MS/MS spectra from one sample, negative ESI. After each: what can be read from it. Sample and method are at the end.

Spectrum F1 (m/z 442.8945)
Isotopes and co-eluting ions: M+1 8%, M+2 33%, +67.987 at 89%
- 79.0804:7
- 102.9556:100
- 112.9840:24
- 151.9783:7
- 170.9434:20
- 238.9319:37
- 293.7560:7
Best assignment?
Reads as inorganic or metal-containing ion. Observed at 1021 s. CE 25.

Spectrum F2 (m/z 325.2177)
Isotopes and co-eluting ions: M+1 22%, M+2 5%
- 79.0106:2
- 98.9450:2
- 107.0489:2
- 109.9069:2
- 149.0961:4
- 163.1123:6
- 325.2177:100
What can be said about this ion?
Composition C22H29O2-; not identified further. A better scan would help confirm this. Observed at 1016 s. CE 25.

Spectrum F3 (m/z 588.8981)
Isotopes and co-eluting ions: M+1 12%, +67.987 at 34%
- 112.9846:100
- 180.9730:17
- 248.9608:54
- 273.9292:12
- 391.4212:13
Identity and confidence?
Reads as inorganic or metal-containing ion. Observed at 1014 s. CE 25.

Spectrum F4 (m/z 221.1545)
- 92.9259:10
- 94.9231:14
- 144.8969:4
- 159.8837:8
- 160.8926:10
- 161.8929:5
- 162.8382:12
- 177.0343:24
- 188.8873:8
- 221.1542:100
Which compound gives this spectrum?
Composition C14H21O2-; not identified further. May be an in-source fragment. The spectrum may be mixed. Observed at 1019 s. CE 25.

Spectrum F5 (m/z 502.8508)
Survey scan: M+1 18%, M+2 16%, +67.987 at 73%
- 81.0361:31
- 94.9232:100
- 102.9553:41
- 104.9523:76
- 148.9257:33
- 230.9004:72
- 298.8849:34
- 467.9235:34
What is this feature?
Reads as inorganic or metal-containing ion. Observed at 1018 s. CE 25.

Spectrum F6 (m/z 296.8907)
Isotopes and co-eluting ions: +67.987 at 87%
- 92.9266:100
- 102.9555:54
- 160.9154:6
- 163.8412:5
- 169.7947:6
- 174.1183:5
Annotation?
Reads as salt cluster ion (C3H3O6Cl2Na4-). A better scan would help confirm this. Observed at 1017 s. CE 25.

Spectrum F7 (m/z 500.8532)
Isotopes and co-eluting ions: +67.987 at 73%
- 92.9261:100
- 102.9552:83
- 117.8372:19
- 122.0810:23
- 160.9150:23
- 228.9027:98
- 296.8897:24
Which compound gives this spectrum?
Reads as inorganic or metal-containing ion. Observed at 1015 s. CE 25.

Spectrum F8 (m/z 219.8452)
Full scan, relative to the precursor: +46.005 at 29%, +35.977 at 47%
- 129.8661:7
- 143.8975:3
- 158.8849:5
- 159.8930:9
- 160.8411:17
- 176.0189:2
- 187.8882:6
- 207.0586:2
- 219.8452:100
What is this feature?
Reads as inorganic or metal-containing ion. Observed at 1016 s. CE 25.

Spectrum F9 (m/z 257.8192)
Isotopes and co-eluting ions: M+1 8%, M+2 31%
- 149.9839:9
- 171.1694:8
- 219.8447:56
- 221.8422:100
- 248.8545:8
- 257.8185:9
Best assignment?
Reads as inorganic or metal-containing ion. Observed at 1018 s. CE 25.

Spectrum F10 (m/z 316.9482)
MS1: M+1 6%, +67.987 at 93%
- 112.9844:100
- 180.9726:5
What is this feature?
Reads as inorganic or metal-containing ion. Observed at 1022 s. CE 25.

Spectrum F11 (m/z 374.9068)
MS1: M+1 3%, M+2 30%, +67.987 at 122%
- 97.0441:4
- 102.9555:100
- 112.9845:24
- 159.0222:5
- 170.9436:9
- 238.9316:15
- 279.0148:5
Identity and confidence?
Reads as salt cluster ion (C5H5O10ClNa5-). Observed at 1015 s. CE 25.

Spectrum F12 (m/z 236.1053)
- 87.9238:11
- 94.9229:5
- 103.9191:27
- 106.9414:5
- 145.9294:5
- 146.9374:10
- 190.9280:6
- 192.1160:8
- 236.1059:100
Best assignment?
Reads as inorganic or metal-containing ion. The spectrum may be mixed. Observed at 1016 s. CE 25.

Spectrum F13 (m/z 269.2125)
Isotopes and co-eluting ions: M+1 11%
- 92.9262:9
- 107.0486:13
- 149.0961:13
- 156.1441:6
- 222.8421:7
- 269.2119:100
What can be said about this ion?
Ion formula probably C16H29O3-. A better scan would help confirm this. Observed at 1021 s. CE 25.

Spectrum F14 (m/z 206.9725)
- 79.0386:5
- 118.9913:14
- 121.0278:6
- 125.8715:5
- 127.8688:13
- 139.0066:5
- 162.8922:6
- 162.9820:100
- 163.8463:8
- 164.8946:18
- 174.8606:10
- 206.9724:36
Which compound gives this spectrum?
Reads as inorganic or metal-containing ion. Observed at 1016 s. CE 25.

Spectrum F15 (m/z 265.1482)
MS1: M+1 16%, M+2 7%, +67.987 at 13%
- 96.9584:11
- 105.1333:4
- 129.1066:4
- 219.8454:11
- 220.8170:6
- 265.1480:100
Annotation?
Reads as inorganic or metal-containing ion. A better scan would help confirm this. Observed at 1019 s. CE 25.

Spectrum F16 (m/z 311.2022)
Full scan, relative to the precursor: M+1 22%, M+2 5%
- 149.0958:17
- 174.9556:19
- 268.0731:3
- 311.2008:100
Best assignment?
Ion formula probably C21H27O2-. A better scan would help confirm this. Observed at 1021 s. CE 25.

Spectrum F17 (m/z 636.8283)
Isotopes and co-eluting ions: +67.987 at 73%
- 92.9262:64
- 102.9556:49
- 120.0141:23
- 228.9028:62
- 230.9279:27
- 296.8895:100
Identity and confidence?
Reads as inorganic or metal-containing ion. Observed at 1018 s. CE 25.

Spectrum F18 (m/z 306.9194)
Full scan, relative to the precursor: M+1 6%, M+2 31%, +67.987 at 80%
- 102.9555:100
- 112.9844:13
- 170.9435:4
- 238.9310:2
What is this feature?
Reads as inorganic or metal-containing ion. Observed at 1014 s. CE 25.

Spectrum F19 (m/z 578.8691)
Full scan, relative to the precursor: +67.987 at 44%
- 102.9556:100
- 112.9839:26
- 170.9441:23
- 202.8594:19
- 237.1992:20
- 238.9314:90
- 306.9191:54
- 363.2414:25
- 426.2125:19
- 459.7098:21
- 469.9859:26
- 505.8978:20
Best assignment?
Reads as inorganic or metal-containing ion. Observed at 1014 s. CE 25.

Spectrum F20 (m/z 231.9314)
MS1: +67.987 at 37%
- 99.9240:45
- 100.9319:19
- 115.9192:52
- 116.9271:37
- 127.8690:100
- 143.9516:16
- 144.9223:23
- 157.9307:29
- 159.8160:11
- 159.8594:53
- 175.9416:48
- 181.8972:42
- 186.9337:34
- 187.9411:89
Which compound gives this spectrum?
Reads as inorganic or metal-containing ion. Observed at 1014 s. CE 25.

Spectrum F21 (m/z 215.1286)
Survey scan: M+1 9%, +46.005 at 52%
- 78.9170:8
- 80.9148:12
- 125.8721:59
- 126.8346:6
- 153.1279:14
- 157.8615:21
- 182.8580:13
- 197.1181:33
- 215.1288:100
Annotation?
C11H19O4-; most likely C11H20O4 as [M-H]-. No structure assigned. Observed at 1021 s. CE 25.

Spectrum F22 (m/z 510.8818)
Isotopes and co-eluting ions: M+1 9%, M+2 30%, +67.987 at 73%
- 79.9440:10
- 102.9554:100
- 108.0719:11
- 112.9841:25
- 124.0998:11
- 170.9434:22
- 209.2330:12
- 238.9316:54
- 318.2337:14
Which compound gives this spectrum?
Reads as inorganic or metal-containing ion. Observed at 1021 s. CE 25.

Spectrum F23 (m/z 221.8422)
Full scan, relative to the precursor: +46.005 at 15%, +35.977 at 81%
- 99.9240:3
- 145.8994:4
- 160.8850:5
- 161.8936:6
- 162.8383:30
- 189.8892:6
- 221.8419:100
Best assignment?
Reads as inorganic or metal-containing ion. Observed at 1017 s. CE 25.

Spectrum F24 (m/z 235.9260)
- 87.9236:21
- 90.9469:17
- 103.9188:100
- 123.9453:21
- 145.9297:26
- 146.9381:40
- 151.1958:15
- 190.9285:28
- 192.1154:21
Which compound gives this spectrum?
Reads as inorganic or metal-containing ion. Observed at 1014 s. CE 25.

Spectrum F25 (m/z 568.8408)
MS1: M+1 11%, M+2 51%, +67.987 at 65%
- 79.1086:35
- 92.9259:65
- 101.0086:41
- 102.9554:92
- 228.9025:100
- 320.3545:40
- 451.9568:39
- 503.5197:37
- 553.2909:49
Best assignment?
Reads as inorganic or metal-containing ion. Observed at 1016 s. CE 25.

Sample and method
Species: Homo sapiens
MS platform: Thermo Q Exactive Orbitrap
Genotype: STBD1 knockdown (shSTBD1)
Extract: methanol-chloroform lipid extraction
Method: negative ion mode
Medium: DMEM with 10% fetal bovine serum
Material: renal cancer cells
Strain: RCC4
Data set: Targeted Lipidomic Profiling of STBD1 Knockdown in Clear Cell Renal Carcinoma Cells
